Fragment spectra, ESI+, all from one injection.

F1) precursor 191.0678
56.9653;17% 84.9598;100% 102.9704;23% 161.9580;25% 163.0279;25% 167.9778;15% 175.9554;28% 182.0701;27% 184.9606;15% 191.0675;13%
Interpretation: Ion formula probably C9H12NaO3+. This ion alone may not settle the call. Some main peaks are unassigned, so the spectrum may be mixed. Eluted at 1.9 min.

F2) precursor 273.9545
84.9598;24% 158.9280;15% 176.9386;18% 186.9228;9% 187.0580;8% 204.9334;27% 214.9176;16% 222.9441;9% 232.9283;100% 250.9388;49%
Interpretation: Likely inorganic or metal-containing ion. Confidence 0.80. Eluted at 1.9 min.

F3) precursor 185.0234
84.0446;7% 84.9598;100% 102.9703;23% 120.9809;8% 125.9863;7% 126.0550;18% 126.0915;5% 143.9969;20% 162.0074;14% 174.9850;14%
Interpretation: Reads as calcium adduct ion (CaC5H9N2O3+). Confidence 0.68. Eluted at 1.9 min.

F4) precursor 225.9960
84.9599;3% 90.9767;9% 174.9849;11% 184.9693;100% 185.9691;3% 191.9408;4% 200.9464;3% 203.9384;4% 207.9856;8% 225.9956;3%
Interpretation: Likely inorganic or metal-containing ion. Confidence 0.80. Eluted at 1.9 min.

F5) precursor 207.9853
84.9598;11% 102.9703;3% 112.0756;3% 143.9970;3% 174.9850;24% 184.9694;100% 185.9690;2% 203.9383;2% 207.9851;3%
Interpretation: Likely inorganic or metal-containing ion. Confidence 0.80. Eluted at 1.9 min.

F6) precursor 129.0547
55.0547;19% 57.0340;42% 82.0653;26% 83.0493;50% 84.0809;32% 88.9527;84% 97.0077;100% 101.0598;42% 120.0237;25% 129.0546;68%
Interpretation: Losses from the precursor: CO to 101.0598, CH2O2 to 83.0493, C2H2O3 to 55.0547. Small ions: 101.0598 C5H9O2+, 83.0493 C5H7O+, 57.0340 C3H5O+, 55.0547 C4H7+. Eluted at 1.9 min.

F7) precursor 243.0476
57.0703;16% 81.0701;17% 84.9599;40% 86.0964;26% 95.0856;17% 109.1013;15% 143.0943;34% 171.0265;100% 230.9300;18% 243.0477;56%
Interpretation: Small ions: 57.0703 C4H9+. Eluted at 1.9 min.

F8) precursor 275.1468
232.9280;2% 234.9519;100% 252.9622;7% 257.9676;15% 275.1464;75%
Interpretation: Ion formula C11H24NaO6+; adduct and structure open. This ion alone may not settle the call. Some main peaks are unassigned, so the spectrum may be mixed. Eluted at 1.9 min.

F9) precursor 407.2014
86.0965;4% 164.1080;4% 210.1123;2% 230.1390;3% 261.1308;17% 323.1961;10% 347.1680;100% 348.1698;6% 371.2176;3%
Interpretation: Ion formula probably C16H28N6NaO5+. This ion alone may not settle the call. Confidence 0.57. Eluted at 1.9 min.
Peaks: m/z 347.1680 C15H24N4NaO4+ (loss of CH4N2O); m/z 261.1308 C8H17N6O4+ (loss of C8H11NaO)

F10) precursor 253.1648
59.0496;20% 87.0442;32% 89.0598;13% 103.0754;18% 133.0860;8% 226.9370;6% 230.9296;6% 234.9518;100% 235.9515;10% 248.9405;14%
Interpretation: Ion formula C11H25O6+; adduct and structure open. Some main peaks are unassigned, so the spectrum may be mixed. Eluted at 1.9 min.

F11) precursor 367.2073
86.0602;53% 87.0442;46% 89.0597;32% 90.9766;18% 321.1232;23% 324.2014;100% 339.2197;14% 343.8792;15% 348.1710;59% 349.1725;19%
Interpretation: Losses from the precursor: HNCO to 324.2014. Small ions: 89.0597 C4H9O2+, 87.0442 C4H7O2+, 86.0602 C4H8NO+. Eluted at 1.9 min.

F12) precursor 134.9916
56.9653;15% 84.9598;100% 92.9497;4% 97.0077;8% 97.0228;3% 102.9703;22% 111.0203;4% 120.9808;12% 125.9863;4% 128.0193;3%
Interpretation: Likely inorganic or metal-containing ion. This scan alone may not settle the call. Confidence 0.78. Eluted at 1.9 min.

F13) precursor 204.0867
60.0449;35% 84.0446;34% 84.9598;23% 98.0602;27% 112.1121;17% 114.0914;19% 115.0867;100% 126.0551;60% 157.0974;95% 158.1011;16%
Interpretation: Ion formula probably C8H14NO5+. Some main peaks are unassigned, so the spectrum may be mixed. Eluted at 2.0 min.

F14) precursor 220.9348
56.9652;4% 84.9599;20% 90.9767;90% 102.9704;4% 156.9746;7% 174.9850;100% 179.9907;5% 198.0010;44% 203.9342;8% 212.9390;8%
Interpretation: Likely inorganic or metal-containing ion. Confidence 0.80. Eluted at 2.0 min.

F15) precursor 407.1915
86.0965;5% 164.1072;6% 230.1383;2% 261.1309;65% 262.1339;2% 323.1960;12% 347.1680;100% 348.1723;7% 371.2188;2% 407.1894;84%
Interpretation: Small ions: 164.1072 C10H14NO+, 86.0965 C5H12N+. Eluted at 2.0 min.

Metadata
Organism or sample type: Homo sapiens
Mass spectrometer: Q Exactive
Study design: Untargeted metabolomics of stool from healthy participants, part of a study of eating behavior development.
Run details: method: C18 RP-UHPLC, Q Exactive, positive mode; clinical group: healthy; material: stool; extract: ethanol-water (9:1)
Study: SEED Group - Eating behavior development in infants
